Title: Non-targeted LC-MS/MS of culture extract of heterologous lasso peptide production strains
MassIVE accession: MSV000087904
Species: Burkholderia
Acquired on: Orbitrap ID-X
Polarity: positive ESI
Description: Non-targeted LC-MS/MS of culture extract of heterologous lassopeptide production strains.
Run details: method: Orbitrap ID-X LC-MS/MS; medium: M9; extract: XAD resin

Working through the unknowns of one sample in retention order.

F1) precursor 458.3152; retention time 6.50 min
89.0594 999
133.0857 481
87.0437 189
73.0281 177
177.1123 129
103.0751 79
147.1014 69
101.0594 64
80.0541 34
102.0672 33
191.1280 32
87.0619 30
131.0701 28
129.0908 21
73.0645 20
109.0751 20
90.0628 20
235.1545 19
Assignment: Low-mass fragments fit 89.0594 C4H9O2+, 87.0437 C4H7O2+, 73.0281 C3H5O2+. Possible markers: 89.0594 (polyethylene glycol unit).

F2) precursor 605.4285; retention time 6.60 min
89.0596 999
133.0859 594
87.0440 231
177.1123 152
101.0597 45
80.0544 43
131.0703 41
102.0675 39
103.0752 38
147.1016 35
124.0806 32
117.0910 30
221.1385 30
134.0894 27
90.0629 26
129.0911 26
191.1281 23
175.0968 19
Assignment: Best ion formula, uncertain: C28H62NO12+. The selected precursor is its M+1 isotope peak. Estimated probability 0.74.

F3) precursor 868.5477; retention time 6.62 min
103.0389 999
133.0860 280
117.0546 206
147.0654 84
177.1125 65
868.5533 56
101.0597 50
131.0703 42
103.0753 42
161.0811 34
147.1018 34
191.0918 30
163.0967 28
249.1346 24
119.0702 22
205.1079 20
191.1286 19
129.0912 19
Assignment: Peaks explained: 147.0654 C6H11O4+, 117.0546 C5H9O3+, 103.0389 C4H7O3+. Likely formula C39H78O19 ([M+NH4]+, ion C39H82NO19+). Likely class: Carboxylic acids and derivatives. Estimated probability 0.88.
Structure candidates for C39H78O19 [M+NH4]+, most likely first: 0.10 COCCOCCOCCOCCOCCOCCOCCOCCOCCOCCOCCOCCOCCOCCOCCOCCOCC(=O)OC(C)(C)C | 0.09 CC(C)(C)OC(=O)CCOCCOCCOCCOCCOCCOCCOCCOCCOCCOCCOCCOCCOCCOCCOCCOCCO | 0.81 something else

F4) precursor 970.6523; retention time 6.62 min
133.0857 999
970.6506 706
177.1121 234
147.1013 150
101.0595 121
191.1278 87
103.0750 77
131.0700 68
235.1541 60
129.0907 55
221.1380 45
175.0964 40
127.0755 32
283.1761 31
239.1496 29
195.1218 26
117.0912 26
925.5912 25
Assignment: Low-mass fragments fit 147.1013 C7H15O3+, 103.0750 C5H11O2+, 101.0595 C5H9O2+.

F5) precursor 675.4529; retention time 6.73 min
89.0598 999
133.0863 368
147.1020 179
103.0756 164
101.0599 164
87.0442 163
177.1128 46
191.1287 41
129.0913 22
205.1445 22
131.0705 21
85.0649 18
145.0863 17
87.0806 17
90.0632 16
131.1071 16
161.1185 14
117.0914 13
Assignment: Best ion formula, uncertain: C32H67O14+. This ion alone may not settle the call. Estimated probability 0.82.

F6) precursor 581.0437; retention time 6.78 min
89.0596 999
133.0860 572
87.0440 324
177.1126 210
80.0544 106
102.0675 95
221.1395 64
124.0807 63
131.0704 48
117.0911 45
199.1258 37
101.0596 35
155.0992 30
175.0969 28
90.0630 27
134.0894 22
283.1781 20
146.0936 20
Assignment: Low-mass fragments fit 89.0596 C4H9O2+, 87.0440 C4H7O2+. Possible markers: 89.0596 (polyethylene glycol unit).

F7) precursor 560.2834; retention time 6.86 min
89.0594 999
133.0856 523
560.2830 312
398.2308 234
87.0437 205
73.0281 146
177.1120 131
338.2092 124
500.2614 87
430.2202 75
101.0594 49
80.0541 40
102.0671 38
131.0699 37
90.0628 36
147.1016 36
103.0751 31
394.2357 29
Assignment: Losses from the precursor: C6H10O5 to 398.2308. Likely formula C28H43NO9 ([M+Na]+, ion C28H43NNaO9+). A better scan would help confirm this. Estimated probability 0.92.
Structure candidates for C28H43NO9 [M+Na]+, most likely first: 0.11 CC(=O)OC(C)C=CC(=O)NC1CC(C)C(CC=C(C)C=CC2CC(O)(CO)CC(CC(=O)O)O2)OC1C (in silico) | 0.08 CC(=O)OC(C)C=CC(=O)NC1CC(C)C(CC=C(C)C=CC2CC(C)(O)CC(O)(CC(=O)O)O2)OC1C | 0.03 COC(=O)CC1CC(O)C(O)C(C=CC(C)=CCC2OC(C)C(NC(=O)C=CC(C)OC(C)=O)CC2C)O1 | 0.78 something else

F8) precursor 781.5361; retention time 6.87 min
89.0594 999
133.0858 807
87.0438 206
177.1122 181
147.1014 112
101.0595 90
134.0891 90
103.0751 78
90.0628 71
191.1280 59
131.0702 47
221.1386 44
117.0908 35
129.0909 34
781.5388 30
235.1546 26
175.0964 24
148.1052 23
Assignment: Low-mass fragments fit 147.1014 C7H15O3+, 89.0594 C4H9O2+, 87.0438 C4H7O2+. Possible markers: 89.0594 (polyethylene glycol unit).
